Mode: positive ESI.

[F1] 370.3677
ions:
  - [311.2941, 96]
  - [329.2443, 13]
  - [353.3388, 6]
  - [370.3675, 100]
Composition C23H48NO2+; not identified further. This scan alone may not settle the call. Confidence 0.93. It comes off at 3.3 min.
Fragment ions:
m/z 370.3675 C23H48NO2+ precursor
m/z 311.2941 C20H39O2+

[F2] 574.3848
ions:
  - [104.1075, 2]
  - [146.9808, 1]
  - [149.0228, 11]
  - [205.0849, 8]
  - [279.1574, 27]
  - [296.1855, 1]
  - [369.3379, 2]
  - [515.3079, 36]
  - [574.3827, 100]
Likely formula C28H58NO7P ([M+Na]+, ion C28H58NNaO7P+). Class: Glycerophospholipids. Confidence 0.77. It comes off at 3.3 min.
Fragment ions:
m/z 574.3827 C28H58NNaO7P+ precursor
m/z 515.3079 C25H49NaO7P+
m/z 369.3379 C23H45O3+
m/z 149.0228 C8H5O3+
m/z 104.1075 C5H14NO+

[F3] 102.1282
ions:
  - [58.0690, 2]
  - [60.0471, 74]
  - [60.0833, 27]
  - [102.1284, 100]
Best ion formula, uncertain: C6H16N+. It comes off at 3.3 min.

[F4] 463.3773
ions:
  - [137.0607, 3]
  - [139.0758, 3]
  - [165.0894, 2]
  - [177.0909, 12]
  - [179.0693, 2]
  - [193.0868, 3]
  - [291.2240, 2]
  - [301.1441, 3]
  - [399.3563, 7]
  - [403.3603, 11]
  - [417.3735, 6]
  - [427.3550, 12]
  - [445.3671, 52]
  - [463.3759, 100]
Likely formula C29H50O4 ([M+H]+, ion C29H51O4+). Confidence 0.85. It comes off at 3.4 min.
Fragment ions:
m/z 463.3759 C29H51O4+ precursor
m/z 445.3671 C29H49O3+
m/z 427.3550 C29H47O2+
m/z 417.3735 C28H49O2+
m/z 193.0868 C11H13O3+
m/z 179.0693 C10H11O3+
m/z 177.0909 C11H13O2+
m/z 139.0758 C8H11O2+
m/z 137.0607 C8H9O2+
Chance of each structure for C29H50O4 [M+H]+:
CC1=C(C)C(=O)C2(CCC(C)(O)CCCC(C)CCCC(C)CCCC(C)C)OC2(C)C1=O 0.12
Alpha-Tocospiro A, CC(=O)C1(O)C(C)=C(C)C(=O)C12CCC(C)(CCCC(C)CCCC(C)CCCC(C)C)O2 0.11
CC1=C(CCC(C)(O)CCCC(C)CCCC(C)CCCC(C)C)C(=O)C2(C)OC2(C)C1=O 0.11
CC(=O)C12OC(C)(CCCC(C)CCCC(C)CCCC(C)C)CCC1(O)C(=O)C(C)=C2C 0.05
CC1=C2CCC(C)(CCCC(C)CCCC(C)CCCC(C)C)OC23OC3(C)C(C)(O)C1=O 0.03
other 0.58

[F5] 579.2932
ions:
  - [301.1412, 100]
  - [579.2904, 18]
Composition C32H44NaO8+; not identified further. This scan alone may not settle the call. Confidence 0.91. It comes off at 3.4 min.
Fragment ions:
m/z 579.2904 C32H44NaO8+ precursor
m/z 301.1412 C16H22NaO4+

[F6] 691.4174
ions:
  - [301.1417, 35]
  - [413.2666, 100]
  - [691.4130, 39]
Composition C40H60NaO8+; not identified further. This scan alone may not settle the call. Confidence 0.92. It comes off at 3.4 min.

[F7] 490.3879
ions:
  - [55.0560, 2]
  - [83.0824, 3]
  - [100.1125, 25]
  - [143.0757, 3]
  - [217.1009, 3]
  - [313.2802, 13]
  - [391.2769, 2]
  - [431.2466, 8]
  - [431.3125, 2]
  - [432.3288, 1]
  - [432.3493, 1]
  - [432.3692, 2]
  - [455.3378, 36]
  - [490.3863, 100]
Best ion formula, uncertain: C30H52NO4+. This scan alone may not settle the call. It comes off at 3.4 min.

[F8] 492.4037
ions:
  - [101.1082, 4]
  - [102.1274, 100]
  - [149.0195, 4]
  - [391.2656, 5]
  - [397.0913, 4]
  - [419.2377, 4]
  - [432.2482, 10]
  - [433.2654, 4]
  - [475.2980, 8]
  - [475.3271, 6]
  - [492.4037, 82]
Best ion formula, uncertain: C30H54NO4+. This scan alone may not settle the call. Confidence 0.80. It comes off at 3.4 min.

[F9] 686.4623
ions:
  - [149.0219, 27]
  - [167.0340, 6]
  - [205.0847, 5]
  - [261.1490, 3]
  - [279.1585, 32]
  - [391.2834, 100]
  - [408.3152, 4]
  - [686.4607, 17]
Best ion formula, uncertain: C40H64NO8+. This ion alone may not settle the call. Confidence 0.80. It comes off at 3.4 min.
Fragment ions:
m/z 686.4607 C40H64NO8+ precursor
m/z 391.2834 C24H39O4+
m/z 279.1585 C16H23O4+
m/z 205.0847 C12H13O3+
m/z 167.0340 C8H7O4+

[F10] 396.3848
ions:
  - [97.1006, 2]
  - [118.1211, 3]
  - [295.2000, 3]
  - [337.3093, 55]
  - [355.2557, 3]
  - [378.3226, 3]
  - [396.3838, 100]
Formula candidates: C25H50NO2+ 0.64. Top candidate: [M+H]+ of C25H49NO2. It comes off at 3.4 min.

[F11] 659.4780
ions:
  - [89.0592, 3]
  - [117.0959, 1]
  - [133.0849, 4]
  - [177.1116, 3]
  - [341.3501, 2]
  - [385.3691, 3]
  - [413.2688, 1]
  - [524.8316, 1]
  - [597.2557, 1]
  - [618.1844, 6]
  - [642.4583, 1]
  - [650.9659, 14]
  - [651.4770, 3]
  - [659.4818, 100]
Low-mass fragments fit 89.0592 C4H9O2+. Commonly read as 89.0592 (polyethylene glycol unit), though other structures fit. It comes off at 3.5 min.

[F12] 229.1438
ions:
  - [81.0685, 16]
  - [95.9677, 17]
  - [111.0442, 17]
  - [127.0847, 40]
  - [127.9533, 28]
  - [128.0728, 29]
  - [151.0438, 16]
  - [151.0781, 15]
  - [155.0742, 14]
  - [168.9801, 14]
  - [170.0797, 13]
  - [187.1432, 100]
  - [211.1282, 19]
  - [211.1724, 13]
Best ion formula, uncertain: C12H21O4+. This spectrum alone may not be enough to confirm it. It comes off at 3.5 min.

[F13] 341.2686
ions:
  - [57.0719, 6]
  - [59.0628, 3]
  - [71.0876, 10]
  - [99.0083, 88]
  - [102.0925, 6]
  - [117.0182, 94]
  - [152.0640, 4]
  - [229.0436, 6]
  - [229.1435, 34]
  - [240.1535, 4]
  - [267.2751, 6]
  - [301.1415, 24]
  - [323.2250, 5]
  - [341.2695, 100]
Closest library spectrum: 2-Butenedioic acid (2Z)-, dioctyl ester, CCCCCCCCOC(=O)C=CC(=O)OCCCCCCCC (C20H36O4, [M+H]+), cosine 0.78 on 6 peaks; too weak to name it. Formula candidates: C20H37O4+ 0.59. Top candidate: [M+H]+ of C20H36O4. If C20H37O4+: fragment formulas: 229.1435 C12H21O4+, 117.0182 C4H5O4+, 99.0083 C4H3O3+. It comes off at 3.5 min.

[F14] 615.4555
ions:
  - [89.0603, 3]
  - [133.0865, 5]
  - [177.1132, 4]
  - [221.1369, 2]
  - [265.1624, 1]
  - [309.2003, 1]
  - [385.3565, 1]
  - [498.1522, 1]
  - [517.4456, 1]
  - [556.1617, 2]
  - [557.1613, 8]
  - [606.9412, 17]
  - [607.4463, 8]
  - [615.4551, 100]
Low-mass fragments fit 133.0865 C6H13O3+, 89.0603 C4H9O2+. Commonly read as 133.0865 (polyethylene glycol unit), 89.0603 (polyethylene glycol unit), though other structures fit. It comes off at 3.5 min.

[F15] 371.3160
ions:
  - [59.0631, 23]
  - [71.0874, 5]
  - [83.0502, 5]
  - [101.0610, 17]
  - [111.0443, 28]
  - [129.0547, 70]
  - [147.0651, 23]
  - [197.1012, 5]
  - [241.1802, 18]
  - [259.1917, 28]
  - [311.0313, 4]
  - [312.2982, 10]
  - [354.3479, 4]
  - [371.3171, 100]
[M+H]+ of C22H42O4; best candidate, uncertain: Di(2-ethylhexyl) adipate, CCCCC(CC)COC(=O)CCCCC(=O)OCC(CC)CCCC. Class: Fatty Acyls. Confidence 0.56. It comes off at 3.6 min.
Fragment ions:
m/z 371.3171 C22H43O4+ precursor
m/z 259.1917 C14H27O4+
m/z 241.1802 C14H25O3+
m/z 147.0651 C6H11O4+
m/z 129.0547 C6H9O3+
m/z 111.0443 C6H7O2+
m/z 83.0502 C5H7O+
Chance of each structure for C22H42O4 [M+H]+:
Di(2-ethylhexyl) adipate, CCCCC(CC)COC(=O)CCCCC(=O)OCC(CC)CCCC 0.56
Dioctyl adipate, CCCCCCCCOC(=O)CCCCC(=O)OCCCCCCCC 0.12
bis(6-methylheptyl) hexanedioate, CC(C)CCCCCOC(=O)CCCCC(=O)OCCCCCC(C)C 0.04
other 0.28

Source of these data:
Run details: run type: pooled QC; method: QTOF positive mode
Study: Metabolomics Workbench ST000683 - GNPS - Untargeted Lipidomics for hepatic lipid profile wild type versus knockout
